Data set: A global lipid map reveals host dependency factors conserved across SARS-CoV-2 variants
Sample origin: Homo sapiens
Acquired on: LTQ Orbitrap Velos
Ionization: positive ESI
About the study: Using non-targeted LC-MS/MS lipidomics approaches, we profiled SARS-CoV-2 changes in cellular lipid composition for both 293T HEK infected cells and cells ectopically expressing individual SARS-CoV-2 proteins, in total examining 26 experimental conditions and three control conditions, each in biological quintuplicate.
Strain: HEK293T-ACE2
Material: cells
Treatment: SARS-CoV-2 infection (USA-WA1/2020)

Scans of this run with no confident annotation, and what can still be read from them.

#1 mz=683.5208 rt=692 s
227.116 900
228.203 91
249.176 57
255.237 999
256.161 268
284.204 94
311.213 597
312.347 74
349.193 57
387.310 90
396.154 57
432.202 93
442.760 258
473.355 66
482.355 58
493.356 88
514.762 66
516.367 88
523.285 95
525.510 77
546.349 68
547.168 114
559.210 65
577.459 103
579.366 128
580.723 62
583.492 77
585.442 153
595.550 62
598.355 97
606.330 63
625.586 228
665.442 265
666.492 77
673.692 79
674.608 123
The ion is C38H71N2O8+. This ion alone may not settle the call.

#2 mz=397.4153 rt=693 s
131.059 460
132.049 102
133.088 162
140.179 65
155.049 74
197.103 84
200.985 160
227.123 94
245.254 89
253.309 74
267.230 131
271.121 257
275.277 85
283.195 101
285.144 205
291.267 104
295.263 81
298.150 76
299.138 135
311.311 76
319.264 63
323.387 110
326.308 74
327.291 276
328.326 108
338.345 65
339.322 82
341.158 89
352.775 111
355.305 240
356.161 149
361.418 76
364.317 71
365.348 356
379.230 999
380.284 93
Best ion formula, uncertain: C25H53N2O+. This scan alone may not settle the call. Some main peaks are unassigned, so the spectrum may be mixed.

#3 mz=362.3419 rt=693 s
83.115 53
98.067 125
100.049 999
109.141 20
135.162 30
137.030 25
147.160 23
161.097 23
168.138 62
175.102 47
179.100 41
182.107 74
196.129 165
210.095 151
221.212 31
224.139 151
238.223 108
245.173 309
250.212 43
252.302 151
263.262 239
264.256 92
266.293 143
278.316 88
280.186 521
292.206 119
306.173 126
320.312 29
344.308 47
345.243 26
Best ion formula, uncertain: C24H44NO+. This scan alone may not settle the call. Some main peaks are unassigned, so the spectrum may be mixed.

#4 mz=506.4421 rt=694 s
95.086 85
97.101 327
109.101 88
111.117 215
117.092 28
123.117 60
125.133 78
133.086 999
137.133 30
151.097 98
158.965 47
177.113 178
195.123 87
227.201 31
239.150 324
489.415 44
Fragments: 239.150 C10H23O6+, 97.101 C7H13+. [M+NH4]+ of C28H56O6; a weak lead is CCCCCCCCC=CCCCCCCCCOCCOCCOCCOCCOCCO or something close to it.
Chance of each structure for C28H56O6 [M+NH4]+: CCCCCCCCC=CCCCCCCCCOCCOCCOCCOCCOCCO: 0.66; other: 0.34

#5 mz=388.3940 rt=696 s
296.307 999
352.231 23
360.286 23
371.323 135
Best ion formula, uncertain: C27H50N+.

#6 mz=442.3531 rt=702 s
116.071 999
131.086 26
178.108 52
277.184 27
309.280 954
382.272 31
Fragments: 309.280 C20H37O2+, 178.108 C7H16NO4+, 116.071 C5H10NO2+. C25H48NO5+; most likely C25H47NO5 as [M+H]+. No structure assigned.

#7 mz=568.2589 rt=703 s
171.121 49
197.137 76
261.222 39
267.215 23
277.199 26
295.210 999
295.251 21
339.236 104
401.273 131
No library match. Tentative formulas, best first: C28H42NO9S+ 0.14.

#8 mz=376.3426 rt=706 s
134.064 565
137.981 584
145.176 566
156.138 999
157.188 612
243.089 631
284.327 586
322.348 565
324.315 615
The ion is C21H46NO4+.

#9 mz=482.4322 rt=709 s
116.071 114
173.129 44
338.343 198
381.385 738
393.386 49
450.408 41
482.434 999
Best ion formula, uncertain: C28H56N3O3+.

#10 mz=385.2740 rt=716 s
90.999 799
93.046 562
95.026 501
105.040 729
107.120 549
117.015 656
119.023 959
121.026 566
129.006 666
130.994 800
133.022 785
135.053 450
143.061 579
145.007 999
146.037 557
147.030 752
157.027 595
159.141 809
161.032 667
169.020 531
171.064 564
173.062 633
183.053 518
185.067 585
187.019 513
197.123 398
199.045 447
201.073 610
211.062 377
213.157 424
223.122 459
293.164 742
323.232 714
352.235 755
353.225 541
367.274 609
The ion is C25H37O3+. This scan alone may not settle the call. Some main peaks are unassigned, so the spectrum may be mixed.

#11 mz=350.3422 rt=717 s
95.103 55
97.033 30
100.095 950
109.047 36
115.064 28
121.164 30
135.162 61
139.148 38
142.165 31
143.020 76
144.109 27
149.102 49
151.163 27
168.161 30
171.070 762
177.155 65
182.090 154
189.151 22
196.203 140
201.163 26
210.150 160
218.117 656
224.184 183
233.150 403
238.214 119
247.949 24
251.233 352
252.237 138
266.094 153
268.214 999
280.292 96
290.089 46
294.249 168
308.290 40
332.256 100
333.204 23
Best ion formula, uncertain: C23H44NO+. This ion alone may not settle the call. Some main peaks are unassigned, so the spectrum may be mixed.

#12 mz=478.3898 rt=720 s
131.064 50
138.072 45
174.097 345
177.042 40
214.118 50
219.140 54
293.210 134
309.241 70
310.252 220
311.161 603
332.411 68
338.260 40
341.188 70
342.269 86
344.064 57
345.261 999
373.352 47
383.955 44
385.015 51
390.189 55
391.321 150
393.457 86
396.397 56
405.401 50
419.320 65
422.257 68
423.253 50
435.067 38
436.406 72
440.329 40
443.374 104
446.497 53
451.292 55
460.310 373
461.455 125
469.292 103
Best ion formula, uncertain: C29H52NO4+. Some main peaks are unassigned, so the spectrum may be mixed.

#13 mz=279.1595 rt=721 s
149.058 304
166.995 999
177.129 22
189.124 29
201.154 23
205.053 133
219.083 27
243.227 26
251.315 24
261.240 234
The ion is C16H23O4+. This scan alone may not settle the call. Some main peaks are unassigned, so the spectrum may be mixed.

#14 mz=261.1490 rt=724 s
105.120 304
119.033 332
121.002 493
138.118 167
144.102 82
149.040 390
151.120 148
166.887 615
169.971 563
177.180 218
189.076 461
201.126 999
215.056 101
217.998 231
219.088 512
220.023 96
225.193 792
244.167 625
Best ion formula, uncertain: C16H21O3+. This scan alone may not settle the call. Some main peaks are unassigned, so the spectrum may be mixed.

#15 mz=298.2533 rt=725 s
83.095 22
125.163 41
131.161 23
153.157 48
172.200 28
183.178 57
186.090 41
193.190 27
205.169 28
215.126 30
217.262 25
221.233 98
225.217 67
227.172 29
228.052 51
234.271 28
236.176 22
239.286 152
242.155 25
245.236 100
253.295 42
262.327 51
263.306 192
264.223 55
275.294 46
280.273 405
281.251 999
Best ion formula, uncertain: C21H32N+. This scan alone may not settle the call. Some main peaks are unassigned, so the spectrum may be mixed.
